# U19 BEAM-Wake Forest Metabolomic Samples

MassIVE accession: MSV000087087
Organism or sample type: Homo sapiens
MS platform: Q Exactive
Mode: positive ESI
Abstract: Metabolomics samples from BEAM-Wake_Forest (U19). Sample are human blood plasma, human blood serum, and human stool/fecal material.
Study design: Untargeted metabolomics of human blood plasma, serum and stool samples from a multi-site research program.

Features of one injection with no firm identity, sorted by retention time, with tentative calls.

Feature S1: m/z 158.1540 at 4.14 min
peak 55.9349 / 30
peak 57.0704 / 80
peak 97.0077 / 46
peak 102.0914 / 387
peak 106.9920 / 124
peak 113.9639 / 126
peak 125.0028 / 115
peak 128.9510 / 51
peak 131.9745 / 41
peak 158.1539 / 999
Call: Composition C9H20NO+; not identified further.

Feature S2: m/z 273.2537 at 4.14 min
peak 81.0700 / 209 "C6H9+"
peak 83.0857 / 165 "C6H11+"
peak 95.0855 / 426 "C7H11+"
peak 109.1013 / 320 "C8H13+"
peak 133.1015 / 159 "C10H13+"
peak 175.1484 / 539
peak 193.1592 / 396
peak 211.1696 / 257
peak 228.1958 / 999 "C13H26NO2+ loss of C2H7N"
peak 229.1993 / 183
Call: Ion formula probably C15H33N2O2+. This spectrum alone may not be enough to confirm it. (p = 0.74)

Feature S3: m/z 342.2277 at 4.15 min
peak 81.0701 / 507 "C6H9+"
peak 89.0597 / 759
peak 95.0856 / 685 "C7H11+"
peak 121.1014 / 533 "C9H13+"
peak 139.1122 / 622 "C9H15O+"
peak 157.1224 / 726 "C9H17O2+"
peak 211.1331 / 863 "C12H19O3+"
peak 275.2005 / 806
peak 291.1953 / 808
peak 293.2111 / 999
Call: Composition C18H32NO5+; not identified further. (p = 0.96)

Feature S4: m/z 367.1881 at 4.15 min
peak 57.0703 / 28
peak 107.0856 / 30
peak 134.9844 / 61 "C5H4KO2+"
peak 152.9949 / 217 "C5H6KO3+"
peak 162.9791 / 203 "C6H4KO3+"
peak 180.9899 / 999 "C6H6KO4+"
peak 181.9933 / 43
peak 199.0008 / 30
peak 237.0522 / 72 "C10H14KO4+"
peak 311.1257 / 22
Call: Ion C18H32KO5+, likely [M+K]+ of C18H32O5; structure open. This ion alone may not settle the call. (p = 0.90)

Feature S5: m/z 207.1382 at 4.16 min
peak 71.0496 / 155 "C4H7O+"
peak 84.9598 / 999
peak 93.0700 / 213 "C7H9+"
peak 107.0857 / 235 "C8H11+"
peak 125.9866 / 380
peak 143.9972 / 353
peak 147.1174 / 144 "C11H15+ loss of C2H4O2"
peak 149.0963 / 275 "C10H13O+ loss of C3H6O"
peak 189.1277 / 452 "C13H17O+ loss of H2O"
peak 207.1385 / 276 "precursor"
Call: Ion C13H19O2+, likely [M+H]+ of C13H18O2; structure open. (p = 0.78)

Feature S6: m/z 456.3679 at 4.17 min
peak 81.0701 / 201 "C6H9+"
peak 95.0855 / 270 "C7H11+"
peak 107.0856 / 294 "C8H11+"
peak 109.1015 / 186 "C8H13+"
peak 129.0914 / 443 "C7H13O2+"
peak 145.1014 / 241 "C11H13+"
peak 367.2988 / 216
peak 385.3099 / 999 "C26H41O2+ loss of H9NO3"
peak 386.3139 / 399
peak 403.3220 / 309 "C26H43O3+ loss of 2 H2O + NH3"
Call: Tentatively CC(O)C(O)CCC(C)C1CCC2C3C(O)CC4CC(O)CCC4(C)C3CC(O)C12C or a related isomer (C26H46O5, [M+NH4]+). Likely class: Steroids and steroid derivatives. (p = 0.51).
Possible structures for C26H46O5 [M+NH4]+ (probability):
CC(O)C(O)CCC(C)C1CCC2C3C(O)CC4CC(O)CCC4(C)C3CC(O)C12C: 0.22
CC(CCC(O)CCO)C1CCC2C3C(O)CC4CC(O)CCC4(C)C3CC(O)C12C: 0.13
other: 0.65

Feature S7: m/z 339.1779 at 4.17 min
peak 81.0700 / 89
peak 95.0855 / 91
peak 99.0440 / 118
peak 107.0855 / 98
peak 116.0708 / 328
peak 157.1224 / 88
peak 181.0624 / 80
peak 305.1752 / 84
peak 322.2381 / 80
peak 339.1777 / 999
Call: Small ions: 157.1224 C9H17O2+, 116.0708 C5H10NO2+, 107.0855 C8H11+, 99.0440 C5H7O2+, 95.0855 C7H11+, 81.0700 C6H9+.

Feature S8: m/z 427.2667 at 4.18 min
peak 81.0700 / 91 "C6H9+"
peak 93.0699 / 78 "C7H9+"
peak 95.0855 / 81 "C7H11+"
peak 107.0856 / 88 "C8H11+"
peak 125.0964 / 114 "C8H13O+"
peak 149.0597 / 131 "C9H9O2+"
peak 183.1020 / 133 "C10H15O3+"
peak 355.2630 / 109
peak 356.2667 / 89
peak 427.2667 / 999 "precursor"
Call: Ion C21H40NaO7+, likely [M+Na]+ of C21H40O7; structure open. This ion alone may not settle the call. (p = 0.87)

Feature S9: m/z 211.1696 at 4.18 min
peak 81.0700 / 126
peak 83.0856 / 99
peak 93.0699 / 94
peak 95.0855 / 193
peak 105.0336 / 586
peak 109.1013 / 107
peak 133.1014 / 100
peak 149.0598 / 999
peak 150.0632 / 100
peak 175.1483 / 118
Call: Ion C13H23O2+, likely [M+H]+ of C13H22O2; structure open.

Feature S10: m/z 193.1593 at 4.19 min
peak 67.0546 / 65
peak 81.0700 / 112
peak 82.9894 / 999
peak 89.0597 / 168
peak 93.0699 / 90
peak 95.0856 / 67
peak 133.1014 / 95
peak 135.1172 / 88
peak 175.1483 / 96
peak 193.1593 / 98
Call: Composition C13H21O+; not identified further. Possibly formed in the source. Much of the strong signal is not assigned to this ion.

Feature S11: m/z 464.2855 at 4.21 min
peak 81.0701 / 222 "C6H9+"
peak 97.1012 / 260 "C7H13+"
peak 107.0856 / 197 "C8H11+"
peak 125.0965 / 220 "C8H13O+"
peak 139.1122 / 198 "C9H15O+"
peak 166.0865 / 296 "C9H12NO2+"
peak 241.1435 / 304 "C13H21O4+"
peak 245.1383 / 459 "C12H21O5+"
peak 259.1540 / 370 "C13H23O5+"
peak 295.1441 / 999
Call: Ion formula probably C22H42NO9+. A better scan would help confirm this. (p = 0.86)

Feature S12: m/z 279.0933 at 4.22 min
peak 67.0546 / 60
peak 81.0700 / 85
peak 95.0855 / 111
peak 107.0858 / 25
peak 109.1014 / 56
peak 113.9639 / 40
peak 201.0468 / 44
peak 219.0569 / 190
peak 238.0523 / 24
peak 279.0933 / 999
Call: Composition C18H16OP+; not identified further.

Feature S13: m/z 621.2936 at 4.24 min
peak 180.1019 / 160 "C10H14NO2+"
peak 189.1027 / 198 "C11H13N2O+"
peak 273.1229 / 141 "C15H17N2O3+"
peak 289.1545 / 150 "C16H21N2O3+"
peak 301.1548 / 999 "C17H21N2O3+"
peak 302.1582 / 175
peak 315.1333 / 246 "C17H19N2O4+"
peak 343.1650 / 812 "C19H23N2O4+"
peak 344.1691 / 145
peak 429.1886 / 140 "C22H27N3O6+•"
Call: Ion C33H41N4O8+, likely [M+H]+ of C33H40N4O8; structure open. Likely class: Tetrapyrroles and derivatives. (p = 0.89)

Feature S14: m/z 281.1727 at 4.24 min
peak 81.0701 / 245 "C6H9+"
peak 89.0597 / 246
peak 95.0856 / 234 "C7H11+"
peak 97.1013 / 175 "C7H13+"
peak 107.0856 / 219 "C8H11+"
peak 109.1014 / 148 "C8H13+"
peak 121.1013 / 190 "C9H13+"
peak 135.1170 / 154 "C10H15+"
peak 139.1120 / 208 "C9H15O+"
peak 281.1725 / 999 "precursor"
Call: Ion formula probably C14H26NaO4+. This spectrum alone may not be enough to confirm it. (p = 0.56)

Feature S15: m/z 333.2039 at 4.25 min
peak 81.0700 / 420 "C6H9+"
peak 95.0855 / 390 "C7H11+"
peak 107.0857 / 214 "C8H11+"
peak 109.1015 / 325 "C8H13+"
peak 121.1013 / 265 "C9H13+"
peak 135.1171 / 224 "C10H15+"
peak 149.0599 / 395 "C9H9O2+"
peak 269.2110 / 216 "C16H29O3+ loss of C2HNaO"
peak 279.2316 / 255
peak 333.2035 / 999 "precursor"
Call: Ion formula probably C18H30NaO4+. (p = 0.56)

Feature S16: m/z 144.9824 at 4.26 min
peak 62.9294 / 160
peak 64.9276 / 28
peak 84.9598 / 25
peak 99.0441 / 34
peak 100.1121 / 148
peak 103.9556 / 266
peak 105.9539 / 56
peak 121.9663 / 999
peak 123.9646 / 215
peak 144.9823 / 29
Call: Likely inorganic or metal-containing ion. (p = 0.80)

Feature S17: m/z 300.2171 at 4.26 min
peak 69.0702 / 161 "C5H9+"
peak 81.0701 / 287 "C6H9+"
peak 89.0597 / 999
peak 95.0855 / 250 "C7H11+"
peak 97.1012 / 203 "C7H13+"
peak 121.1014 / 183 "C9H13+"
peak 133.0862 / 615
peak 164.9207 / 164
peak 225.1486 / 313 "C13H21O3+ loss of C3H9NO"
peak 283.1750 / 374
Call: Ion C16H30NO4+, likely [M+NH4]+ of C16H26O4; structure open. (p = 0.84)

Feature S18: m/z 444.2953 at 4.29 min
peak 89.0598 / 163 "C4H9O2+"
peak 99.0441 / 71 "C5H7O2+"
peak 105.0337 / 242 "C7H5O+"
peak 133.1015 / 57 "C10H13+"
peak 149.0600 / 56 "C9H9O2+"
peak 151.0755 / 121 "C9H11O2+"
peak 163.0753 / 999 "C10H11O2+"
peak 164.0788 / 106
peak 247.1176 / 104 "C11H19O6+"
peak 320.1862 / 89
Call: Ion C23H42NO7+, likely [M+NH4]+ of C23H38O7; structure open. (p = 0.78)

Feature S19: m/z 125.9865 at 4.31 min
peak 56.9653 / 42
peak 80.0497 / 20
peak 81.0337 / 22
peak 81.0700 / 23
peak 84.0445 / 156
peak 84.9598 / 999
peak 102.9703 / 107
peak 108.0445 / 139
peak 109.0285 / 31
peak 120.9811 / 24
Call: Likely calcium adduct ion: CaC3H4NO2+. (p = 0.65)

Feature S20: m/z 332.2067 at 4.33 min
peak 67.0546 / 311 "C5H7+"
peak 81.0700 / 550 "C6H9+"
peak 95.0855 / 522 "C7H11+"
peak 107.0856 / 334 "C8H11+"
peak 109.1013 / 355 "C8H13+"
peak 113.0598 / 999 "C6H9O2+"
peak 121.1014 / 283 "C9H13+"
peak 125.0964 / 315 "C8H13O+"
peak 143.1069 / 673 "C8H15O2+"
peak 149.0599 / 753 "C9H9O2+"
Call: Ion formula probably C16H30NO6+. A better scan would help confirm this. (p = 0.78)

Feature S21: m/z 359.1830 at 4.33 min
peak 74.0967 / 148
peak 95.0856 / 60 "C7H11+"
peak 105.0336 / 127 "C7H5O+"
peak 121.1015 / 55 "C9H13+"
peak 149.0235 / 70 "C8H5O3+"
peak 149.0599 / 472 "C9H9O2+"
peak 177.1641 / 110 "C13H21+"
peak 193.0501 / 292 "C10H9O4+"
peak 341.1725 / 122 "C19H26NaO4+ loss of H2O"
peak 359.1830 / 999 "precursor"
Call: Ion formula probably C19H28NaO5+. (p = 0.58)

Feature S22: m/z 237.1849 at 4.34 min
peak 59.0496 / 452 "C3H7O+"
peak 81.0699 / 151 "C6H9+"
peak 89.0598 / 224
peak 95.0855 / 154 "C7H11+"
peak 105.0336 / 947 "C7H5O+"
peak 127.1120 / 318 "C8H15O+"
peak 133.1014 / 199 "C10H13+"
peak 145.1014 / 147
peak 151.1118 / 308 "C10H15O+ loss of C5H10O"
peak 163.0754 / 999
Call: Ion C15H25O2+, likely [M+H]+ of C15H24O2; structure open. (p = 0.95)

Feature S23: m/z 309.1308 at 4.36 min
peak 81.0700 / 111 "C6H9+"
peak 85.0649 / 124 "C5H9O+"
peak 95.0853 / 109 "C7H11+"
peak 107.0856 / 132 "C8H11+"
peak 121.1014 / 118 "C9H13+"
peak 123.0807 / 110 "C8H11O+"
peak 179.1068 / 144 "C11H15O2+"
peak 273.1848 / 149
peak 291.1953 / 296
peak 309.1308 / 999 "precursor"
Call: Ion formula probably C14H22NaO6+. (p = 0.56)

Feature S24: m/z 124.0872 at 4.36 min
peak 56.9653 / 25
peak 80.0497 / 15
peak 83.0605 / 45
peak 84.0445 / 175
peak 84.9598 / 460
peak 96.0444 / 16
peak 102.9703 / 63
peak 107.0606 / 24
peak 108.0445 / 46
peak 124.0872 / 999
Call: Ion formula probably C6H10N3+. This spectrum alone may not be enough to confirm it.

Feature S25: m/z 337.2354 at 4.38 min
peak 81.0700 / 59 "C6H9+"
peak 93.0699 / 56 "C7H9+"
peak 95.0856 / 93 "C7H11+"
peak 107.0856 / 45 "C8H11+"
peak 127.0755 / 68 "C7H11O2+"
peak 147.1171 / 45 "C11H15+"
peak 149.0963 / 69 "C10H13O+"
peak 301.2157 / 45
peak 319.2256 / 71 "C18H32NaO3+ loss of H2O"
peak 337.2350 / 999 "precursor"
Call: Ion C18H34NaO4+, likely [M+Na]+ of C18H34O4; structure open. This ion alone may not settle the call. (p = 0.77)

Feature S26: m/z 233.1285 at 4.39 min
peak 113.9637 / 46
peak 150.0911 / 41 "C9H12NO+ loss of C4H5NO"
peak 163.0863 / 61 "C9H11N2O+ loss of C4H6O"
peak 164.9201 / 49
peak 164.9302 / 88
peak 174.0912 / 50 "C11H12NO+ loss of C2H5NO"
peak 191.1184 / 179 "C11H15N2O+ loss of C2H2O"
peak 192.1022 / 75 "C11H14NO2+ loss of C2H3N"
peak 193.9304 / 62
peak 233.1284 / 999 "precursor"
Call: Ion formula probably C13H17N2O2+. (p = 0.80)

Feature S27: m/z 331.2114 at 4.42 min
peak 81.0700 / 281 "C6H9+"
peak 97.1012 / 481 "C7H13+"
peak 107.0856 / 240 "C8H11+"
peak 125.0964 / 593 "C8H13O+"
peak 149.0599 / 724 "C9H9O2+"
peak 165.0548 / 239 "C9H9O3+"
peak 171.1017 / 305 "C9H15O3+"
peak 189.1125 / 709 "C9H17O4+"
peak 277.2162 / 228
peak 279.1956 / 999
Call: Ion C17H31O6+, likely [M+H]+ of C17H30O6; structure open. (p = 0.72)

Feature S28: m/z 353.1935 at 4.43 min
peak 81.0699 / 250 "C6H9+"
peak 93.0698 / 446 "C7H9+"
peak 95.0856 / 307 "C7H11+"
peak 105.0699 / 258 "C8H9+"
peak 107.0855 / 305 "C8H11+"
peak 109.1012 / 296 "C8H13+"
peak 163.0754 / 334 "C10H11O2+"
peak 167.1066 / 257 "C10H15O2+"
peak 335.2197 / 859
peak 353.1936 / 999 "precursor"
Call: Ion C17H30NaO6+, likely [M+Na]+ of C17H30O6; structure open. This ion alone may not settle the call. (p = 0.79)

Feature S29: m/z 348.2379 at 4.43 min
peak 113.0599 / 939 "C6H9O2+"
peak 121.1013 / 175 "C9H13+"
peak 125.0963 / 191 "C8H13O+"
peak 149.0600 / 880 "C9H9O2+"
peak 165.0548 / 999 "C9H9O3+"
peak 189.1126 / 285 "C9H17O4+"
peak 277.2165 / 219
peak 279.2321 / 157
peak 295.2270 / 482
peak 331.1885 / 169
Call: Ion formula probably C17H34NO6+. (p = 0.59)

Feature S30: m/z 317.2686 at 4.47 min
peak 69.0702 / 999 "C5H9+"
peak 81.0700 / 628 "C6H9+"
peak 83.0856 / 723 "C6H11+"
peak 95.0855 / 830 "C7H11+"
peak 97.1013 / 974 "C7H13+"
peak 111.1170 / 447 "C8H15+"
peak 121.1013 / 413 "C9H13+"
peak 135.1172 / 421 "C10H15+"
peak 245.2267 / 443 "C18H29+ loss of H8O4"
peak 263.2370 / 450 "C18H31O+ loss of 3 H2O"
Call: Likely 9,10-Dihydroxystearic acid, CCCCCCCCC(O)C(O)CCCCCCCC(=O)O or a close isomer (C18H36O4, [M+H]+). Likely class: Fatty Acyls. (p = 0.83)
